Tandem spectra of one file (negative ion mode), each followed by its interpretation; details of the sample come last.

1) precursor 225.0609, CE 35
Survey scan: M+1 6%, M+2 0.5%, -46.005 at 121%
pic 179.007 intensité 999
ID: Ion formula probably C7H13O8-. This scan alone may not settle the call. Some main peaks are unassigned, so the spectrum may be mixed. Eluted at 2483 s.

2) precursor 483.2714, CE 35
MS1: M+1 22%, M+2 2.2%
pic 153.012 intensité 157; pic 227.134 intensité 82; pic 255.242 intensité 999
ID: Ion formula probably C22H44O9P-. This scan alone may not settle the call. Some main peaks are unassigned, so the spectrum may be mixed. Eluted at 2484 s.

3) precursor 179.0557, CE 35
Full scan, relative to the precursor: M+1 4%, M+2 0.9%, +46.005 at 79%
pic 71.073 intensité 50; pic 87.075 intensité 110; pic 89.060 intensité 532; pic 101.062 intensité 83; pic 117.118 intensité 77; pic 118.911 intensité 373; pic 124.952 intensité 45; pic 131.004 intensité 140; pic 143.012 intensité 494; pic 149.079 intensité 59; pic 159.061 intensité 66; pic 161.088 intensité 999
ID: Ion formula probably C6H11O6-. Another ion of the same compound would help confirm this. Some main peaks are unassigned, so the spectrum may be mixed. Eluted at 2484 s.

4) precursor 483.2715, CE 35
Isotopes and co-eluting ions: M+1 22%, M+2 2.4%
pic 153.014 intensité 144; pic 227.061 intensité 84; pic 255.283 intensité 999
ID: Ion formula probably C22H44O9P-. This scan alone may not settle the call. Some main peaks are unassigned, so the spectrum may be mixed. Eluted at 2486 s.

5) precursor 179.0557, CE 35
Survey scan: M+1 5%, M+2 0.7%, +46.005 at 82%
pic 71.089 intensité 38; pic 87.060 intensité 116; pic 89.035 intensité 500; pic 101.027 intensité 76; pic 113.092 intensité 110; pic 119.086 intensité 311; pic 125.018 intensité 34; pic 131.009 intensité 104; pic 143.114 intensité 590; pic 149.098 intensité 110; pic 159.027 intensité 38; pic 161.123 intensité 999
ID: Ion formula probably C6H11O6-. Another ion of the same compound would help confirm this. Some main peaks are unassigned, so the spectrum may be mixed. Eluted at 2486 s.

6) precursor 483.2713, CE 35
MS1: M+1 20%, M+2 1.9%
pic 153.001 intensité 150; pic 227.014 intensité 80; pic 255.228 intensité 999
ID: Ion formula probably C22H44O9P-. Some main peaks are unassigned, so the spectrum may be mixed. Eluted at 2487 s.

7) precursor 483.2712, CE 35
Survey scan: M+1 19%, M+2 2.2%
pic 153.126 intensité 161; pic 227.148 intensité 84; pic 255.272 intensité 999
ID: Ion formula probably C22H44O9P-. This scan alone may not settle the call. Some main peaks are unassigned, so the spectrum may be mixed. Eluted at 2490 s.

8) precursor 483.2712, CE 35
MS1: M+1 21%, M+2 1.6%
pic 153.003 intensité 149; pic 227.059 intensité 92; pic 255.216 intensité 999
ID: Ion formula probably C22H44O9P-. This scan alone may not settle the call. Some main peaks are unassigned, so the spectrum may be mixed. Eluted at 2491 s.

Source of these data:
Listed for the study as a whole: Jatropha curcas, blank sample
MS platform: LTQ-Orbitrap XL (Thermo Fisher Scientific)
Sample: isolate: KDRI2022_SE15_JC0003; dev stage: stage 3; organism: Jatropha curcas; tissue: fruit
Project: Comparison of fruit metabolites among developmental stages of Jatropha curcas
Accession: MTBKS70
